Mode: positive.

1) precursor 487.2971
mz = 263.046 | relInt = 2 / mz = 319.110 | relInt = 18 | id = C17H20O4P+ loss of C12H24 / mz = 375.172 | relInt = 100 | id = C21H28O4P+ loss of C8H16 / mz = 431.235 | relInt = 13 | id = C25H36O4P+ loss of C4H8
Assignment: [M+H]+ of C29H43O4P; best candidate, uncertain: CC(C)(C)c1cc2c(c(C(C)(C)C)c1)OP(=O)(O)Oc1c(cc(C(C)(C)C)cc1C(C)(C)C)C2. Class: Organic phosphoric acids and derivatives. Retention 308 s.
Candidates for C29H43O4P [M+H]+, with the chance of each: CC(C)(C)c1cc2c(c(C(C)(C)C)c1)OP(=O)(O)Oc1c(cc(C(C)(C)C)cc1C(C)(C)C)C2, p=0.54; CC(C)(C)c1ccc2c(C(C)(C)C)c1Cc1c(C(C)(C)C)ccc(c1C(C)(C)C)OP(=O)(O)O2, p=0.04; COP1(=O)Oc2c(cc(C(C)(C)C)cc2C(C)(C)C)-c2cc(C(C)(C)C)cc(C(C)(C)C)c2O1, p=0.04; CC(C)(C)c1cc2c(c(C(C)(C)C)c1)Cc1c(cc(C(C)(C)C)cc1C(C)(C)C)OP(=O)(O)O2, p=0.04; none of these, p=0.34

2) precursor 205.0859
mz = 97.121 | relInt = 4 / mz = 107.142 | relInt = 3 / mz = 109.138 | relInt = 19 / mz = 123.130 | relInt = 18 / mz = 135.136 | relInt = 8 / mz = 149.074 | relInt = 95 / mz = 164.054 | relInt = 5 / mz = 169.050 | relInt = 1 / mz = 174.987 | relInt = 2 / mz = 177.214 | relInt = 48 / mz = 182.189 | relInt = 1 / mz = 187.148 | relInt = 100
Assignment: Tentative composition C12H13O3+. A better scan would help confirm this. Some main peaks are unassigned, so the spectrum may be mixed. Retention 310 s.

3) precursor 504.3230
mz = 97.064 | relInt = 2 / mz = 99.044 | relInt = 3 / mz = 109.065 | relInt = 1 / mz = 113.060 | relInt = 2 / mz = 115.076 | relInt = 1 / mz = 123.081 | relInt = 1 / mz = 319.110 | relInt = 6 | id = C17H20O4P+ loss of C12H27N / mz = 375.173 | relInt = 100 | id = C21H28O4P+ loss of C8H19N / mz = 431.235 | relInt = 63 | id = C25H36O4P+ loss of C4H11N / mz = 487.298 | relInt = 17 | id = C29H44O4P+ loss of NH3
Assignment: Tentative composition C29H47NO4P+. Retention 312 s.
Candidates for C29H43O4P [M+NH4]+, with the chance of each: CC(C)(C)c1cc2c(c(C(C)(C)C)c1)OP(=O)(O)Oc1c(cc(C(C)(C)C)cc1C(C)(C)C)C2, p=0.47; none of these, p=0.53

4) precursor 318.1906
mz = 95.086 | relInt = 6 | id = C7H11+ / mz = 97.065 | relInt = 42 | id = C6H9O+ / mz = 99.044 | relInt = 100 | id = C5H7O2+ / mz = 101.060 | relInt = 15 | id = C5H9O2+ / mz = 109.065 | relInt = 6 | id = C7H9O+ / mz = 111.044 | relInt = 7 | id = C6H7O2+ / mz = 111.080 | relInt = 4 | id = C7H11O+ / mz = 113.060 | relInt = 7 | id = C6H9O2+ / mz = 115.075 | relInt = 32 | id = C6H11O2+ / mz = 123.081 | relInt = 8 | id = C8H11O+ loss of C7H17NO5 / mz = 125.059 | relInt = 4 / mz = 127.075 | relInt = 4 / mz = 137.097 | relInt = 4 | id = C9H13O+ loss of C6H15NO5 / mz = 139.076 | relInt = 3 / mz = 141.091 | relInt = 7 | id = C8H13O2+ loss of C7H15NO4 / mz = 143.070 | relInt = 3 / mz = 145.050 | relInt = 4 / mz = 155.107 | relInt = 3 / mz = 157.086 | relInt = 39 | id = C8H13O3+ loss of C7H15NO3 / mz = 169.086 | relInt = 6 | id = C9H13O3+ loss of C6H15NO3 / mz = 203.091 | relInt = 3 / mz = 300.195 | relInt = 4
Assignment: Ion C15H28NO6+, likely [M+NH4]+ of C15H24O6; structure open. Retention 312 s.
Candidates for C15H24O6 [M+NH4]+, with the chance of each: CC=COC1C(C2COC(C)(C)O2)OC2OC(C)(C)OC21, p=0.11; none of these, p=0.89

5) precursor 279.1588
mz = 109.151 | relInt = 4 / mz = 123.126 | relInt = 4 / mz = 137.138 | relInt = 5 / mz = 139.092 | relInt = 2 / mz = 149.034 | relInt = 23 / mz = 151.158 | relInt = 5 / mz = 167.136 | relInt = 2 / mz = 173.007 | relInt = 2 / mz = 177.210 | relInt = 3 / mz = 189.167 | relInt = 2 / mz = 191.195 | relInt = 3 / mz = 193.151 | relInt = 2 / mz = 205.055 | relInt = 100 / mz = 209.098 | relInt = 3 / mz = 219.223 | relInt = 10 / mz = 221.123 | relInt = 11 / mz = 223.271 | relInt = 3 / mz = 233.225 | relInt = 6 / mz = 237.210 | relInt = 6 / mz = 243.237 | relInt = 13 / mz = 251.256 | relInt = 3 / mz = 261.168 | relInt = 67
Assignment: Tentative composition C16H23O4+. Some main peaks are unassigned, so the spectrum may be mixed. Retention 315 s.

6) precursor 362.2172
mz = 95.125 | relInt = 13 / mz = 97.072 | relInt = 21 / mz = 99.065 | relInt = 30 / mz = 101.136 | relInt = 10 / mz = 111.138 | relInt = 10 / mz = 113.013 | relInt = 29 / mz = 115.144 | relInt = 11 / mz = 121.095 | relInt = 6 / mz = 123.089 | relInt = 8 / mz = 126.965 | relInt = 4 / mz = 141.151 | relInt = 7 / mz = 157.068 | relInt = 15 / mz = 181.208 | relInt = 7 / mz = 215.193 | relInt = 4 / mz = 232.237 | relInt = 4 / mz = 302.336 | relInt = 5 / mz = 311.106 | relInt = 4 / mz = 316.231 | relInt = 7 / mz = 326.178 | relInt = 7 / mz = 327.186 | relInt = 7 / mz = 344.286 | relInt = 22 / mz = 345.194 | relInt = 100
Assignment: Composition C17H32NO7+; not identified further. A better scan would help confirm this. Retention 316 s.

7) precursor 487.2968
mz = 263.047 | relInt = 1 / mz = 319.110 | relInt = 19 | id = C17H20O4P+ loss of C12H24 / mz = 375.172 | relInt = 100 | id = C21H28O4P+ loss of C8H16 / mz = 431.235 | relInt = 14 | id = C25H36O4P+ loss of C4H8
Assignment: [M+H]+ of C29H43O4P; best candidate, uncertain: CC(C)(C)c1cc2c(c(C(C)(C)C)c1)OP(=O)(O)Oc1c(cc(C(C)(C)C)cc1C(C)(C)C)C2. Class: Organic phosphoric acids and derivatives. Retention 317 s.
Candidates for C29H43O4P [M+H]+, with the chance of each: CC(C)(C)c1cc2c(c(C(C)(C)C)c1)OP(=O)(O)Oc1c(cc(C(C)(C)C)cc1C(C)(C)C)C2, p=0.54; CC(C)(C)c1ccc2c(C(C)(C)C)c1Cc1c(C(C)(C)C)ccc(c1C(C)(C)C)OP(=O)(O)O2, p=0.04; COP1(=O)Oc2c(cc(C(C)(C)C)cc2C(C)(C)C)-c2cc(C(C)(C)C)cc(C(C)(C)C)c2O1, p=0.04; CC(C)(C)c1cc2c(c(C(C)(C)C)c1)Cc1c(cc(C(C)(C)C)cc1C(C)(C)C)OP(=O)(O)O2, p=0.04; none of these, p=0.34

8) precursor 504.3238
mz = 319.110 | relInt = 7 | id = C17H20O4P+ loss of C12H27N / mz = 375.173 | relInt = 100 | id = C21H28O4P+ loss of C8H19N / mz = 431.235 | relInt = 64 | id = C25H36O4P+ loss of C4H11N / mz = 487.298 | relInt = 17 | id = C29H44O4P+ loss of NH3
Assignment: Tentative composition C29H47NO4P+. Retention 321 s.
Candidates for C29H43O4P [M+NH4]+, with the chance of each: CC(C)(C)c1cc2c(c(C(C)(C)C)c1)OP(=O)(O)Oc1c(cc(C(C)(C)C)cc1C(C)(C)C)C2, p=0.47; none of these, p=0.53

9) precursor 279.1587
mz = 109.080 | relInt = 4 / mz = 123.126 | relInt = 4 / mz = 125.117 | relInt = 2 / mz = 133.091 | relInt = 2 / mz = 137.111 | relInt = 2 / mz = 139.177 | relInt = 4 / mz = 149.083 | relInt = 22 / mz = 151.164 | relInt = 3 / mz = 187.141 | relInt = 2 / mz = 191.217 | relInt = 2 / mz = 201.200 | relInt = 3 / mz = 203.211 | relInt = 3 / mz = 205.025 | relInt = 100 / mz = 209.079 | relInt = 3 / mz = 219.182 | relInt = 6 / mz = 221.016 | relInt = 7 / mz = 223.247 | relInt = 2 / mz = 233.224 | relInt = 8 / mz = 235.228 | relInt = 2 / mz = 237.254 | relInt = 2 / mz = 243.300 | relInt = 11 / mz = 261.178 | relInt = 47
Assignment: Tentative composition C16H23O4+. A better scan would help confirm this. Some main peaks are unassigned, so the spectrum may be mixed. Retention 325 s.

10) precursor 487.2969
mz = 263.047 | relInt = 1 / mz = 319.110 | relInt = 19 | id = C17H20O4P+ loss of C12H24 / mz = 375.172 | relInt = 100 | id = C21H28O4P+ loss of C8H16 / mz = 431.235 | relInt = 15 | id = C25H36O4P+ loss of C4H8
Assignment: [M+H]+ of C29H43O4P; best candidate, uncertain: CC(C)(C)c1cc2c(c(C(C)(C)C)c1)OP(=O)(O)Oc1c(cc(C(C)(C)C)cc1C(C)(C)C)C2. Class: Organic phosphoric acids and derivatives. Retention 326 s.
Candidates for C29H43O4P [M+H]+, with the chance of each: CC(C)(C)c1cc2c(c(C(C)(C)C)c1)OP(=O)(O)Oc1c(cc(C(C)(C)C)cc1C(C)(C)C)C2, p=0.54; CC(C)(C)c1ccc2c(C(C)(C)C)c1Cc1c(C(C)(C)C)ccc(c1C(C)(C)C)OP(=O)(O)O2, p=0.04; COP1(=O)Oc2c(cc(C(C)(C)C)cc2C(C)(C)C)-c2cc(C(C)(C)C)cc(C(C)(C)C)c2O1, p=0.04; CC(C)(C)c1cc2c(c(C(C)(C)C)c1)Cc1c(cc(C(C)(C)C)cc1C(C)(C)C)OP(=O)(O)O2, p=0.04; none of these, p=0.34

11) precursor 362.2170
mz = 95.085 | relInt = 13 | id = C7H11+ / mz = 97.065 | relInt = 56 | id = C6H9O+ / mz = 99.044 | relInt = 100 | id = C5H7O2+ / mz = 99.080 | relInt = 8 | id = C6H11O+ / mz = 101.060 | relInt = 33 | id = C5H9O2+ / mz = 109.101 | relInt = 15 | id = C8H13+ / mz = 111.080 | relInt = 16 | id = C7H11O+ / mz = 113.060 | relInt = 41 | id = C6H9O2+ / mz = 115.075 | relInt = 33 | id = C6H11O2+ / mz = 121.102 | relInt = 12 | id = C9H13+ / mz = 123.081 | relInt = 24 | id = C8H11O+ / mz = 127.073 | relInt = 8 / mz = 131.070 | relInt = 18 | id = C6H11O3+ / mz = 141.091 | relInt = 17 | id = C8H13O2+ / mz = 156.114 | relInt = 7 / mz = 157.086 | relInt = 18 | id = C8H13O3+ / mz = 169.840 | relInt = 6 / mz = 175.970 | relInt = 7 / mz = 203.176 | relInt = 6 / mz = 208.015 | relInt = 8 / mz = 216.822 | relInt = 9 / mz = 350.267 | relInt = 9
Assignment: Ion C17H32NO7+, likely [M+NH4]+ of C17H28O7; structure open. Retention 327 s.

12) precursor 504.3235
mz = 217.099 | relInt = 3 / mz = 319.109 | relInt = 7 | id = C17H20O4P+ loss of C12H27N / mz = 375.173 | relInt = 100 | id = C21H28O4P+ loss of C8H19N / mz = 431.235 | relInt = 60 | id = C25H36O4P+ loss of C4H11N / mz = 447.172 | relInt = 2 / mz = 448.174 | relInt = 1 / mz = 487.298 | relInt = 17 | id = C29H44O4P+ loss of NH3
Assignment: Tentative composition C29H47NO4P+. Retention 330 s.
Candidates for C29H43O4P [M+NH4]+, with the chance of each: CC(C)(C)c1cc2c(c(C(C)(C)C)c1)OP(=O)(O)Oc1c(cc(C(C)(C)C)cc1C(C)(C)C)C2, p=0.47; none of these, p=0.53

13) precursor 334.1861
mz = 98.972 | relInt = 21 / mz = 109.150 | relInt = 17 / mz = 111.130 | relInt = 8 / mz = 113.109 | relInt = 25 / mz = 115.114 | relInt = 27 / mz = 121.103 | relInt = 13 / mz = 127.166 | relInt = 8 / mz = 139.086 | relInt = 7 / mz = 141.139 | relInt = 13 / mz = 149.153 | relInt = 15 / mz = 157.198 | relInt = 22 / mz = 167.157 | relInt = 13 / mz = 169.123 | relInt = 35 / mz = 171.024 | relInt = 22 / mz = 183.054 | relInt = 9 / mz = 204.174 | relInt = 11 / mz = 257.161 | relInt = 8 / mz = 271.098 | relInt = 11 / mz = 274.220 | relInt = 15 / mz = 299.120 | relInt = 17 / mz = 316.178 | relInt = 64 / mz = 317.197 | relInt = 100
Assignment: Small ions: 169.123 C10H17O2+, 141.139 C8H17N2+, 139.086 C7H11N2O+. No formula scored well. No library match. Retention 334 s.

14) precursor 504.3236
mz = 319.110 | relInt = 7 | id = C17H20O4P+ loss of C12H27N / mz = 375.173 | relInt = 100 | id = C21H28O4P+ loss of C8H19N / mz = 431.235 | relInt = 63 | id = C25H36O4P+ loss of C4H11N / mz = 487.298 | relInt = 18 | id = C29H44O4P+ loss of NH3
Assignment: Tentative composition C29H47NO4P+. Retention 338 s.
Candidates for C29H43O4P [M+NH4]+, with the chance of each: CC(C)(C)c1cc2c(c(C(C)(C)C)c1)OP(=O)(O)Oc1c(cc(C(C)(C)C)cc1C(C)(C)C)C2, p=0.47; none of these, p=0.53

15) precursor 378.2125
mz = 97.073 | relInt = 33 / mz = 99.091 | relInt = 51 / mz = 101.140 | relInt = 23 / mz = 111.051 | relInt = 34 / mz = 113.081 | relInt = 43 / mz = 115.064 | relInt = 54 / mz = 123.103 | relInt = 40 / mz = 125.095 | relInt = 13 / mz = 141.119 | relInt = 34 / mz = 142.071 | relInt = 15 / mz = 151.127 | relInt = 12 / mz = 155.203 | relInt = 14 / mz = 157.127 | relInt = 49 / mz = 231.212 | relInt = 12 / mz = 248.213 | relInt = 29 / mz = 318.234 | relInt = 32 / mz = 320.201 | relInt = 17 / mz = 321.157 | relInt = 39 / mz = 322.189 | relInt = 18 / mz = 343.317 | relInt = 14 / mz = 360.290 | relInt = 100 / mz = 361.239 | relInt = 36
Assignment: No formula scored well. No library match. Retention 340 s.

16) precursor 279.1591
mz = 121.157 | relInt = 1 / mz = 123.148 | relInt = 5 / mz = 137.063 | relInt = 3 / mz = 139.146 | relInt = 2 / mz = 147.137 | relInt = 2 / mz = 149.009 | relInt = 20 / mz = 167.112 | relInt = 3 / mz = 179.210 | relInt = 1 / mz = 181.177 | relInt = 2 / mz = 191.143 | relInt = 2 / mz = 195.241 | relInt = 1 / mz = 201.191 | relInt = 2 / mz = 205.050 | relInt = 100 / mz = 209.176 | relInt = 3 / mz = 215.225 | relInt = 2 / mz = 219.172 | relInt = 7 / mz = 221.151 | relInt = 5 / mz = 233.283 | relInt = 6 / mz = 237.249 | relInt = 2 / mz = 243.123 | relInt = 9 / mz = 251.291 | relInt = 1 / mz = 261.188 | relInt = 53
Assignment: Composition C16H23O4+; not identified further. A better scan would help confirm this. Some main peaks are unassigned, so the spectrum may be mixed. Retention 340 s.

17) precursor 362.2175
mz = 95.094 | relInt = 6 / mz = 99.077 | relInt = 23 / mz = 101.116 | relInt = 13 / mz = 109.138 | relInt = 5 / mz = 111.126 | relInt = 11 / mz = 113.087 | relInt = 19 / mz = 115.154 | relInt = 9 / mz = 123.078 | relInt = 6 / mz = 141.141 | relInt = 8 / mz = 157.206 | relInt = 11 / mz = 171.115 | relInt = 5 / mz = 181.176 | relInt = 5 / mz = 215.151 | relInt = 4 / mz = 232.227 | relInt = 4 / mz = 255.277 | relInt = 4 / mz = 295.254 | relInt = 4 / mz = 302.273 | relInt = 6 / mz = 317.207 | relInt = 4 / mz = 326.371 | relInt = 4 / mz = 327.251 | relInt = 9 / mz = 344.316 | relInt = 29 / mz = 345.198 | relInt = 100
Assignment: Tentative composition C17H32NO7+. A better scan would help confirm this. Some main peaks are unassigned, so the spectrum may be mixed. Retention 342 s.

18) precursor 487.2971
mz = 263.047 | relInt = 1 / mz = 319.109 | relInt = 20 | id = C17H20O4P+ loss of C12H24 / mz = 375.172 | relInt = 100 | id = C21H28O4P+ loss of C8H16 / mz = 431.235 | relInt = 14 | id = C25H36O4P+ loss of C4H8
Assignment: [M+H]+ of C29H43O4P; best candidate, uncertain: CC(C)(C)c1cc2c(c(C(C)(C)C)c1)OP(=O)(O)Oc1c(cc(C(C)(C)C)cc1C(C)(C)C)C2. Class: Organic phosphoric acids and derivatives. Retention 346 s.
Candidates for C29H43O4P [M+H]+, with the chance of each: CC(C)(C)c1cc2c(c(C(C)(C)C)c1)OP(=O)(O)Oc1c(cc(C(C)(C)C)cc1C(C)(C)C)C2, p=0.54; CC(C)(C)c1ccc2c(C(C)(C)C)c1Cc1c(C(C)(C)C)ccc(c1C(C)(C)C)OP(=O)(O)O2, p=0.04; COP1(=O)Oc2c(cc(C(C)(C)C)cc2C(C)(C)C)-c2cc(C(C)(C)C)cc(C(C)(C)C)c2O1, p=0.04; CC(C)(C)c1cc2c(c(C(C)(C)C)c1)Cc1c(cc(C(C)(C)C)cc1C(C)(C)C)OP(=O)(O)O2, p=0.04; none of these, p=0.34

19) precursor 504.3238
mz = 319.109 | relInt = 6 | id = C17H20O4P+ loss of C12H27N / mz = 375.172 | relInt = 100 | id = C21H28O4P+ loss of C8H19N / mz = 431.235 | relInt = 64 | id = C25H36O4P+ loss of C4H11N / mz = 487.297 | relInt = 18 | id = C29H44O4P+ loss of NH3
Assignment: Tentative composition C29H47NO4P+. Retention 347 s.
Candidates for C29H43O4P [M+NH4]+, with the chance of each: CC(C)(C)c1cc2c(c(C(C)(C)C)c1)OP(=O)(O)Oc1c(cc(C(C)(C)C)cc1C(C)(C)C)C2, p=0.47; none of these, p=0.53

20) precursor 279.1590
mz = 95.127 | relInt = 2 / mz = 109.065 | relInt = 2 / mz = 137.167 | relInt = 3 / mz = 139.165 | relInt = 1 / mz = 149.083 | relInt = 22 / mz = 151.161 | relInt = 4 / mz = 165.158 | relInt = 4 / mz = 167.159 | relInt = 2 / mz = 169.132 | relInt = 2 / mz = 175.166 | relInt = 1 / mz = 177.140 | relInt = 1 / mz = 179.212 | relInt = 2 / mz = 191.136 | relInt = 2 / mz = 205.087 | relInt = 100 | id = C12H13O3+ loss of C4H10O / mz = 215.200 | relInt = 1 / mz = 219.238 | relInt = 5 / mz = 221.229 | relInt = 7 / mz = 223.219 | relInt = 2 / mz = 233.180 | relInt = 6 / mz = 237.179 | relInt = 3 / mz = 243.175 | relInt = 7 / mz = 261.209 | relInt = 42
Assignment: Tentative composition C16H23O4+. Retention 351 s.

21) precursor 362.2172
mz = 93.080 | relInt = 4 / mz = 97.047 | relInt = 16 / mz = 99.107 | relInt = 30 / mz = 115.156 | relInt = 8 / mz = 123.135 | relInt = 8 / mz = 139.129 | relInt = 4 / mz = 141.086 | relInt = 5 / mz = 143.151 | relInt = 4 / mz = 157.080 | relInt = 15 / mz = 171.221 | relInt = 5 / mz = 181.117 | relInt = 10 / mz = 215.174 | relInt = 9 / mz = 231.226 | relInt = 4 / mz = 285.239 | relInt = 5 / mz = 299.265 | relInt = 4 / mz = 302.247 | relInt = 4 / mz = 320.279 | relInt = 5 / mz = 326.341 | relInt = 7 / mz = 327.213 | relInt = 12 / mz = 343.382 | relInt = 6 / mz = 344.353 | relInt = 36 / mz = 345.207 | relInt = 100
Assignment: Composition C17H32NO7+; not identified further. A better scan would help confirm this. Some main peaks are unassigned, so the spectrum may be mixed. Retention 352 s.

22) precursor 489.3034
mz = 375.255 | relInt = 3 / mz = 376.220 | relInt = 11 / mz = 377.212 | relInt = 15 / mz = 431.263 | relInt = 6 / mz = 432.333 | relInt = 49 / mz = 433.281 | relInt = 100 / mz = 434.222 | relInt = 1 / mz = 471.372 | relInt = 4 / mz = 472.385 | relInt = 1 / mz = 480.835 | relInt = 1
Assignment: Tentative composition C29H44O4P+. What was isolated is the M+2 isotope of that ion. Retention 353 s.

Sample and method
Species: Homo sapiens
Instrument: LTQ Orbitrap Velos
Study design: Human hepatocarcinoma cells (Huh7) were infected with Ebola virus or mock-treated and sampled over a 0-72 h time course for lipidomics. The design compares infected cells with time-matched mock controls.
This injection: extract: chloroform/methanol lipid phase (MPLEx); method: lipidomics LC-MS/MS positive mode, LTQ Orbitrap Velos; treatment: Ebola virus infection; time: 0 h; material: hepatocarcinoma cell line cells
Study: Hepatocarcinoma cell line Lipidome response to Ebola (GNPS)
